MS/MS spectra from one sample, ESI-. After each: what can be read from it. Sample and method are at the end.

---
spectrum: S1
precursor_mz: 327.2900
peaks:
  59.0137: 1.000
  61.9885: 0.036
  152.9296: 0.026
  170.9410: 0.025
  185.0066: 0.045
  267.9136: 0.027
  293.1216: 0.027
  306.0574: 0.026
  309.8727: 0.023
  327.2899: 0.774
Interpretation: Small ions: 59.0137 C2H3O2-. Tentative formulas, best first: C20H39O3- (42% of fragment height). If right, neutral C20H40O3, [M-H]-. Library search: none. CE 27.5.

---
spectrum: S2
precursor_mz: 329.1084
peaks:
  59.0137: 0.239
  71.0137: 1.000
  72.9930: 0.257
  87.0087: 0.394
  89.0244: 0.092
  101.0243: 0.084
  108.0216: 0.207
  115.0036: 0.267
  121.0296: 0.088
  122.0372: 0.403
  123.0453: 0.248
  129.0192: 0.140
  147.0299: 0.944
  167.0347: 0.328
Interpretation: Ion formula probably C11H21O11-. (p = 0.66). CE 27.5.
Fragment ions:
167.0347: C8H7O4-
147.0299: C5H7O5-
129.0192: C5H5O4-
123.0453: C7H7O2-
122.0372: C7H6O2-•
121.0296: C7H5O2-
115.0036: C4H3O4-
108.0216: C6H4O2-•
101.0243: C4H5O3-
89.0244: C3H5O3-
87.0087: C3H3O3-
72.9930: C2HO3-
71.0137: C3H3O2-
59.0137: C2H3O2-

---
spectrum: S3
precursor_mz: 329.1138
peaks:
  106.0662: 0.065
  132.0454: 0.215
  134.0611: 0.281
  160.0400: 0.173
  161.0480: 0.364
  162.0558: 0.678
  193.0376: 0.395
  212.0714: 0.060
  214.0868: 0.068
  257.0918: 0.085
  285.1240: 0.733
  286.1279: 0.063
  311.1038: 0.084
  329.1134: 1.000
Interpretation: C17H17N2O5-; most likely C17H18N2O5 as [M-H]-. No structure assigned. (p = 0.98). CE 27.5.
Fragment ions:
329.1134: C17H17N2O5- (precursor)
311.1038: C17H15N2O4- loss of H2O
212.0714: C13H10NO2-
193.0376: C9H7NO4-•
162.0558: C9H8NO2-
161.0480: C9H7NO2-•
160.0400: C9H6NO2-
134.0611: C8H8NO-
132.0454: C8H6NO-
106.0662: C7H8N-

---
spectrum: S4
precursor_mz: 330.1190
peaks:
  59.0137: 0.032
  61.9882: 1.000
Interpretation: Ion formula probably C14H20NO8-. (p = 0.81). CE 27.5.

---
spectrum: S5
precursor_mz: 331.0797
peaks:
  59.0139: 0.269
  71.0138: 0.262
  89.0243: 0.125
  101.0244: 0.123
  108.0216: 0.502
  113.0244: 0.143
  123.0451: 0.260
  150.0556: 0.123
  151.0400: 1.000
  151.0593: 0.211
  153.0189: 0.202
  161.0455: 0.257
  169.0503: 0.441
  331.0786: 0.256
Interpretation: Small ions: 151.0400 C8H7O3-, 123.0451 C7H7O2-, 113.0244 C5H5O3-, 101.0244 C4H5O3-, 89.0243 C3H5O3-, 71.0138 C3H3O2-, 59.0139 C2H3O2-. No confident formula. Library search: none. CE 27.5.

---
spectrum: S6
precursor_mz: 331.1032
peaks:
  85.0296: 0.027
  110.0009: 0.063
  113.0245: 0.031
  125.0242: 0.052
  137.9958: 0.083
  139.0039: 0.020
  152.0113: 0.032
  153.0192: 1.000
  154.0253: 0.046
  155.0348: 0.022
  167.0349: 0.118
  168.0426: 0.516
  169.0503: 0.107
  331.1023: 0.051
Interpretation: Tentatively Koaburaside, COc1cc(OC2OC(CO)C(O)C(O)C2O)cc(OC)c1O or a related isomer (C14H20O9, [M-H]-). Likely class: Organooxygen compounds. (p = 0.52). CE 27.5.
Candidates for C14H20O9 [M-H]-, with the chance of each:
Koaburaside, COc1cc(OC2OC(CO)C(O)C(O)C2O)cc(OC)c1O: 41%
Leonuriside A, COc1cc(O)cc(OC)c1OC1OC(CO)C(O)C(O)C1O: 7%
not listed: 52%
Fragment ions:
331.1023: C14H19O9- (precursor)
169.0503: C8H9O4-
168.0426: C8H8O4-•
167.0349: C8H7O4-
153.0192: C7H5O4-
125.0242: C6H5O3-

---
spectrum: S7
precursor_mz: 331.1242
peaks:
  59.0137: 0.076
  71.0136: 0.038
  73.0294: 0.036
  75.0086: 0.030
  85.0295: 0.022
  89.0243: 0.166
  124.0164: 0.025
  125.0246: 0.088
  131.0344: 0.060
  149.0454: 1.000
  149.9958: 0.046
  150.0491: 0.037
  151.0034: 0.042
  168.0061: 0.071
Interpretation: Small ions: 125.0246 C6H5O3-, 89.0243 C3H5O3-, 59.0137 C2H3O2-. No confident formula. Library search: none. CE 27.5.

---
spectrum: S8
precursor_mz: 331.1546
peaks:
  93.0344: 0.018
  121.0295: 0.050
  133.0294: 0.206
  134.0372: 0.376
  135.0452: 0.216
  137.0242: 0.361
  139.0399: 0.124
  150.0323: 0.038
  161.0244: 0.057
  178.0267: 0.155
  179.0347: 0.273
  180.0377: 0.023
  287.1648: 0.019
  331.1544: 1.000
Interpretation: Ion formula probably C19H23O5-. (p = 0.73). CE 27.5.
Fragment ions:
331.1544: C19H23O5- (precursor)
179.0347: C9H7O4-
178.0267: C9H6O4-•
161.0244: C9H5O3-
150.0323: C8H6O3-•
139.0399: C7H7O3-
137.0242: C7H5O3-
135.0452: C8H7O2-
134.0372: C8H6O2-•
133.0294: C8H5O2-
121.0295: C7H5O2-
93.0344: C6H5O-

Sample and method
Organism listed for the study: Osmanthus fragrans
Instrument: Q Exactive
Study: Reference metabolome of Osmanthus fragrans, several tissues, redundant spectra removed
